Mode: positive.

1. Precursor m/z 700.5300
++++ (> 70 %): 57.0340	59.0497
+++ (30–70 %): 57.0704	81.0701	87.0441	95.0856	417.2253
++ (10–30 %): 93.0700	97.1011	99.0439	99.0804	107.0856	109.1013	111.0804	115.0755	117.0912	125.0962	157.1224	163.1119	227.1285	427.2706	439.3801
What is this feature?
Fragments with one fitting formula: 109.1013 C8H13+, 107.0856 C8H11+, 97.1011 C7H13+, 95.0856 C7H11+, 93.0700 C7H9+, 87.0441 C4H7O2+, 81.0701 C6H9+, 59.0497 C3H7O+, 57.0704 C4H9+, 57.0340 C3H5O+. Ranked ion formulas (unconfirmed): C39H75NO7P+, score 0.34; C46H70NO4+, score 0.20. Observed at 6.5 min.

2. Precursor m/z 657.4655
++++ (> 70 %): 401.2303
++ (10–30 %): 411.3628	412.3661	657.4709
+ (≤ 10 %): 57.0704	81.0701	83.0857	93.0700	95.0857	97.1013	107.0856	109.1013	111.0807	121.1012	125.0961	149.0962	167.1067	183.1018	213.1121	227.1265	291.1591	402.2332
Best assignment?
Best ion formula, uncertain: C38H66NaO7+. A better scan would help confirm this. Observed at 6.5 min.
Peaks: 57.0704 = C4H9+ | 81.0701 = C6H9+ | 83.0857 = C6H11+ | 93.0700 = C7H9+ | 95.0857 = C7H11+ | 97.1013 = C7H13+ | 109.1013 = C8H13+ | 111.0807 = C7H11O+ | 167.1067 = C10H15O2+ | 183.1018 = C10H15O3+ | 213.1121 = C11H17O4+ | 291.1591 = C17H23O4+ | 401.2303 = C22H34NaO5+ | 657.4709 = C38H66NaO7+ precursor

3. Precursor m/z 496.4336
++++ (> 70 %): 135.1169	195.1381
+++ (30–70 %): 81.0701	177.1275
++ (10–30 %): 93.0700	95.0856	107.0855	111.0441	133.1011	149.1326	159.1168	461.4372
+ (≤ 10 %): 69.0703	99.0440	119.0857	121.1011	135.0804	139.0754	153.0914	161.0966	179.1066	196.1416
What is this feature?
Best ion formula, uncertain: C30H58NO4+. Observed at 6.5 min.
Peaks: 69.0703 = C5H9+ | 81.0701 = C6H9+ | 93.0700 = C7H9+ | 95.0856 = C7H11+ | 99.0440 = C5H7O2+ | 107.0855 = C8H11+ | 111.0441 = C6H7O2+ | 119.0857 = C9H11+ | 135.1169 = C10H15+ | 139.0754 = C8H11O2+ | 149.1326 = C11H17+ | 153.0914 = C9H13O2+ | 159.1168 = C12H15+ | 161.0966 = C11H13O+ | 177.1275 = C12H17O+ | 179.1066 = C11H15O2+ | 195.1381 = C12H19O2+

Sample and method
Species: Homo sapiens
MS platform: Q Exactive
Clinical group: healthy
Material: nasal cavity
Extract: ethanol-water (9:1)
Method: C18 positive ESI, Q Exactive
Dataset: Amerindians UrbanizationGradient
